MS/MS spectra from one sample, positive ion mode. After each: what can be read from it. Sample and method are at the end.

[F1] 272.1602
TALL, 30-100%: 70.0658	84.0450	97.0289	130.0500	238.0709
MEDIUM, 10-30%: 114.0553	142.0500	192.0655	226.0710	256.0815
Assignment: [M+H]+ of C12H21N3O4; a weak lead is Gly-Pro-Val, CC(C)C(NC(=O)C1CCCN1C(=O)CN)C(=O)O or something close to it. A better scan would help confirm this. Confidence 0.53. Elutes at 2.9 min.
Ranked candidates for C12H21N3O4 [M+H]+: Gly-Pro-Val, CC(C)C(NC(=O)C1CCCN1C(=O)CN)C(=O)O 0.53; something else 0.47

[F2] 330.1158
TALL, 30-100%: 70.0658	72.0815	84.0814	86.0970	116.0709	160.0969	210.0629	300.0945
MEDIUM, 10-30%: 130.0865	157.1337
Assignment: C12H21NNaO8+; most likely C12H21NO8 as [M+Na]+. No structure assigned. Class: Organooxygen compounds. A better scan would help confirm this. Confidence 0.90. Elutes at 2.9 min.

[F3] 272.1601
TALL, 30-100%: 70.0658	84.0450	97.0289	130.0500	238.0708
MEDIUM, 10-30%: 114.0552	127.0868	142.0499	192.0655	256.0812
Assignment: Ion formula probably C12H22N3O4+. The call may need more than this one scan. Confidence 0.57. Elutes at 2.9 min.

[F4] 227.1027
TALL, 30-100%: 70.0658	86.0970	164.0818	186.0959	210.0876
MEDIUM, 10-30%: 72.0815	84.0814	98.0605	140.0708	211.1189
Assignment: Precursor loses C5H7NO3 to 98.0605. Ion formula C10H15N2O4+; adduct and structure open. A better scan would help confirm this. Elutes at 3.0 min.

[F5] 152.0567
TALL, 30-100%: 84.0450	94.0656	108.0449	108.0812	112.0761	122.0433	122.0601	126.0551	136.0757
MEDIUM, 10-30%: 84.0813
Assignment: Ion formula probably C5H6N5O+. A better scan would help confirm this. Much of the strong signal is not assigned to this ion. Elutes at 3.0 min.

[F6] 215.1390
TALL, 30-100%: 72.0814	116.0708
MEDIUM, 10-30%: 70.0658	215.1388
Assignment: Likely Valylproline, CC(C)C(N)C(=O)N1CCCC1C(=O)O or a close isomer (C10H18N2O3, [M+H]+). Class: Carboxylic acids and derivatives. Confidence 0.77. Elutes at 3.0 min.
Ranked candidates for C10H18N2O3 [M+H]+: Valylproline, CC(C)C(N)C(=O)N1CCCC1C(=O)O 0.77; something else 0.23

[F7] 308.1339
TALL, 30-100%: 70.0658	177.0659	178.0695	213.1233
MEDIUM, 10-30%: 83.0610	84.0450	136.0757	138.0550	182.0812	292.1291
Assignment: Ion formula C12H22NO8+; adduct and structure open. A better scan would help confirm this. Elutes at 3.0 min.

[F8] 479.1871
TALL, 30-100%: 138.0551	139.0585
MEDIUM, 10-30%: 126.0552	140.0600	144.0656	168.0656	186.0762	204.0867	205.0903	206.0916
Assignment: Likely (NAG)(NAM)-None, CC(=O)NC1C(OC2C(CO)OC(O)C(NC(C)=O)C2OC(C)C(=O)O)OC(CO)C(O)C1O or a close isomer (C19H32N2O13, [M+H-H2O]+). Class: Organooxygen compounds. Confidence 0.78. Elutes at 3.1 min.
Ranked candidates: (NAG)(NAM)-None, CC(=O)NC1C(OC2C(CO)OC(O)C(NC(C)=O)C2OC(C)C(=O)O)OC(CO)C(O)C1O as [M+H-H2O]+ 0.12; (NAG)(anNAM)-None, CC(=O)NC1C(OC2C3COC(O3)C(NC(C)=O)C2OC(C)C(=O)O)OC(CO)C(O)C1O as [M+H]+ 0.04; something else 0.84

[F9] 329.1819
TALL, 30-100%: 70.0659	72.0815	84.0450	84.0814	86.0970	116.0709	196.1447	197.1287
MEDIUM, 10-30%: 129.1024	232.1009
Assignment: Ion formula probably C14H25N4O5+. Confidence 0.59. Elutes at 3.1 min.

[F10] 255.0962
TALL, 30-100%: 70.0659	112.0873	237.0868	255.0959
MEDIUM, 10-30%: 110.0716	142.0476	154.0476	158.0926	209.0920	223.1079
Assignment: Precursor loses H2O to 237.0868, CH2O2 to 209.0920. Fragments with one fitting formula: 112.0873 C5H10N3+, 110.0716 C5H8N3+. Often a marker: 110.0716 (histidine immonium); isomers are possible. No formula scored well. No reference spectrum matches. Elutes at 3.1 min.

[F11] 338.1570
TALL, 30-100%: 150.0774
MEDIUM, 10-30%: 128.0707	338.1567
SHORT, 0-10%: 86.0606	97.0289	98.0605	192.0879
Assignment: C13H20N7O4+; most likely C13H19N7O4 as [M+H]+. No structure assigned. Class: Purine nucleosides. Confidence 0.82. Elutes at 3.1 min.

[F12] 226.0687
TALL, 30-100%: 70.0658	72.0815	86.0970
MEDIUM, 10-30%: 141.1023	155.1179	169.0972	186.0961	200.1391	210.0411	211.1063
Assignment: Ion formula C8H13NNaO5+; adduct and structure open. A better scan would help confirm this. Much of the strong signal is not assigned to this ion. Elutes at 3.2 min.

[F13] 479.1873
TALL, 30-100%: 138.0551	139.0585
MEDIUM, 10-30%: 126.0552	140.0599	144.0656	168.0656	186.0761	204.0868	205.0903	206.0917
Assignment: Likely (NAG)(NAM)-None, CC(=O)NC1C(OC2C(CO)OC(O)C(NC(C)=O)C2OC(C)C(=O)O)OC(CO)C(O)C1O or a close isomer (C19H32N2O13, [M+H-H2O]+). Class: Organooxygen compounds. Confidence 0.78. Elutes at 3.2 min.
Ranked candidates: (NAG)(NAM)-None, CC(=O)NC1C(OC2C(CO)OC(O)C(NC(C)=O)C2OC(C)C(=O)O)OC(CO)C(O)C1O as [M+H-H2O]+ 0.12; (NAG)(anNAM)-None, CC(=O)NC1C(OC2C3COC(O3)C(NC(C)=O)C2OC(C)C(=O)O)OC(CO)C(O)C1O as [M+H]+ 0.04; something else 0.84

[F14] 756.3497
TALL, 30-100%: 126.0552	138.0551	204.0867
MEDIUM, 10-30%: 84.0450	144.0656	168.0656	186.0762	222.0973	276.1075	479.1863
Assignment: Fragments with one fitting formula: 168.0656 C8H10NO3+, 144.0656 C6H10NO3+, 138.0551 C7H8NO2+, 126.0552 C6H8NO2+, 84.0450 C4H6NO+. No formula scored well. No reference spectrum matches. Elutes at 3.2 min.

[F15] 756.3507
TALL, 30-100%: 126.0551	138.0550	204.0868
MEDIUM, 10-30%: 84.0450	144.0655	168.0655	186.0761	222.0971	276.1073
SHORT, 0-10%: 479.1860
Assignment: Fragments with one fitting formula: 168.0655 C8H10NO3+, 144.0655 C6H10NO3+, 138.0550 C7H8NO2+, 126.0551 C6H8NO2+, 84.0450 C4H6NO+. No formula scored well. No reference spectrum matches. Elutes at 3.2 min.

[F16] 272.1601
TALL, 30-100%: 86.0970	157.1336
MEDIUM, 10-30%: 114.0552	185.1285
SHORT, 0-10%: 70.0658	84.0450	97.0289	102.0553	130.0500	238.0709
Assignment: Ion formula probably C12H22N3O4+. This ion alone may not settle the call. Confidence 0.80. Elutes at 3.2 min.

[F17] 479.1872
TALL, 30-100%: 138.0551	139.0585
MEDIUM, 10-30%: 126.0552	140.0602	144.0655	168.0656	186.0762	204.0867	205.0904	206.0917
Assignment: Likely (NAG)(NAM)-None, CC(=O)NC1C(OC2C(CO)OC(O)C(NC(C)=O)C2OC(C)C(=O)O)OC(CO)C(O)C1O or a close isomer (C19H32N2O13, [M+H-H2O]+). Class: Organooxygen compounds. Confidence 0.78. Elutes at 3.2 min.
Ranked candidates: (NAG)(NAM)-None, CC(=O)NC1C(OC2C(CO)OC(O)C(NC(C)=O)C2OC(C)C(=O)O)OC(CO)C(O)C1O as [M+H-H2O]+ 0.12; (NAG)(anNAM)-None, CC(=O)NC1C(OC2C3COC(O3)C(NC(C)=O)C2OC(C)C(=O)O)OC(CO)C(O)C1O as [M+H]+ 0.04; something else 0.84

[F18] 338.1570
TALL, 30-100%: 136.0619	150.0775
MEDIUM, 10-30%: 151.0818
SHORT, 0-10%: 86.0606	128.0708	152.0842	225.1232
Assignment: C13H20N7O4+; most likely C13H19N7O4 as [M+H]+. No structure assigned. Class: Purine nucleosides. A better scan would help confirm this. Confidence 0.77. Elutes at 3.3 min.

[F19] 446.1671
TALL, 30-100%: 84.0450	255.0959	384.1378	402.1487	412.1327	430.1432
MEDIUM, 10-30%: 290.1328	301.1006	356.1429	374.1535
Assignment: Fragments with one fitting formula: 84.0450 C4H6NO+. Often a marker: 84.0450 (glutamate or glutamine fragment); isomers are possible. No formula scored well. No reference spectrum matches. Elutes at 3.3 min.

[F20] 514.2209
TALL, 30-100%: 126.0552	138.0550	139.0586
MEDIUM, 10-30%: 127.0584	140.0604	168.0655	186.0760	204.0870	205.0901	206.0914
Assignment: Fragments with one fitting formula: 168.0655 C8H10NO3+, 138.0550 C7H8NO2+, 126.0552 C6H8NO2+. No formula scored well. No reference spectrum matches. Elutes at 3.3 min.

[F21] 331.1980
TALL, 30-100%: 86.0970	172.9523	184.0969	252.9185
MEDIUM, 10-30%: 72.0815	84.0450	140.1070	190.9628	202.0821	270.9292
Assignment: Fragments with one fitting formula: 140.1070 C8H14NO+, 86.0970 C5H12N+, 84.0450 C4H6NO+. Often a marker: 86.0970 (leucine or isoleucine immonium); isomers are possible. No formula scored well. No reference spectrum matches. Elutes at 3.3 min.

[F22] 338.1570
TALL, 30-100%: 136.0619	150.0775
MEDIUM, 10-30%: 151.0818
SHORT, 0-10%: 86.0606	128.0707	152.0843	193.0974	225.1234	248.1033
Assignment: C13H20N7O4+; most likely C13H19N7O4 as [M+H]+. No structure assigned. Class: Purine nucleosides. A better scan would help confirm this. Confidence 0.77. Elutes at 3.3 min.

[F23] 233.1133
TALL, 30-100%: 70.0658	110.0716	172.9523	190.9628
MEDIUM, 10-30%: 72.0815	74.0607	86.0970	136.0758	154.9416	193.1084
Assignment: Ion formula C9H17N2O5+; adduct and structure open. A better scan would help confirm this. Elutes at 3.3 min.

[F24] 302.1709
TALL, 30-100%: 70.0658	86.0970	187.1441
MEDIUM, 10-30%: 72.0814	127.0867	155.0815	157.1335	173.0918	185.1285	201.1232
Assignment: C13H24N3O5+; most likely C13H23N3O5 as [M+H]+. No structure assigned. A better scan would help confirm this. Confidence 0.77. Elutes at 3.3 min.

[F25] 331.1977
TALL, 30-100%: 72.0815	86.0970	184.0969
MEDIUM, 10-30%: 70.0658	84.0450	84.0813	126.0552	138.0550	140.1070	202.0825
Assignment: Fragments with one fitting formula: 140.1070 C8H14NO+, 138.0550 C7H8NO2+, 126.0552 C6H8NO2+, 86.0970 C5H12N+, 84.0813 C5H10N+, 84.0450 C4H6NO+. Often a marker: 86.0970 (leucine or isoleucine immonium), 84.0813 (lysine or pipecolate immonium), 84.0450 (glutamate or glutamine fragment); isomers are possible. No formula scored well. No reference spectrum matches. Elutes at 3.3 min.

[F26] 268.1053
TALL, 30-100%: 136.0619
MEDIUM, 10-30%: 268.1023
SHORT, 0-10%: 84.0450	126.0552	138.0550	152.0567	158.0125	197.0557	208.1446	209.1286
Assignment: C11H10N9+; most likely C11H9N9 as [M+H]+. No structure assigned. Confidence 0.75. Elutes at 3.4 min.
Ranked candidates for C11H9N9 [M+H]+: Cn1ncc2c(-n3ncc4c(N)ncnc43)ncnc21 0.38; 9-(6-methylpurin-9-yl)purin-6-amine, Cc1ncnc2c1ncn2-n1cnc2c(N)ncnc21 0.03; something else 0.59

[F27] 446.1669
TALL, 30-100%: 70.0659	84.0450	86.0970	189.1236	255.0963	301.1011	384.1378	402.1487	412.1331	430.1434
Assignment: Fragments with one fitting formula: 86.0970 C5H12N+. Often a marker: 86.0970 (leucine or isoleucine immonium); isomers are possible. No formula scored well. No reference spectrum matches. Elutes at 3.4 min.

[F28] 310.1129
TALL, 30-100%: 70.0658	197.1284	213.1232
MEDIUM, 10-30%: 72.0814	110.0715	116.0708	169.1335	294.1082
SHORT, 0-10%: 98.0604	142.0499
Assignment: Ion formula C11H20NO9+; adduct and structure open. A better scan would help confirm this. Much of the strong signal is not assigned to this ion. Elutes at 3.5 min.

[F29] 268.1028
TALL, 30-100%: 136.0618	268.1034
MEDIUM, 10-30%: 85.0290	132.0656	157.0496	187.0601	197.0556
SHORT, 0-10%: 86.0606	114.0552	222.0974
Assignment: Precursor loses C5H8O4 to 136.0618. Ion formula probably C10H14N5O4+. A better scan would help confirm this. Confidence 0.56. Elutes at 3.5 min.
Ranked candidates for C10H13N5O4 [M+H]+: Adenosine, Nc1ncnc2c1ncn2C1OC(CO)C(O)C1O 0.14; Nc1nc(=O)c2ncn(C3OC(CO)CC3O)c2[nH]1 0.03; something else 0.83

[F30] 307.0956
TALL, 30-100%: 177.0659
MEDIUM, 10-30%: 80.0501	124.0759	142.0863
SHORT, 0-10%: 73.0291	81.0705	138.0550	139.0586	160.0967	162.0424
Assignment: C11H19N2O6S+; most likely C11H18N2O6S as [M+H]+. No structure assigned. Class: Carboxylic acids and derivatives. A better scan would help confirm this. Confidence 0.81. Elutes at 3.5 min.

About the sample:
Species: Streptomyces clavuligerus
MS platform: Q Exactive
Sample metadata: genotype: nocE overexpression; extract: methanol
Dataset: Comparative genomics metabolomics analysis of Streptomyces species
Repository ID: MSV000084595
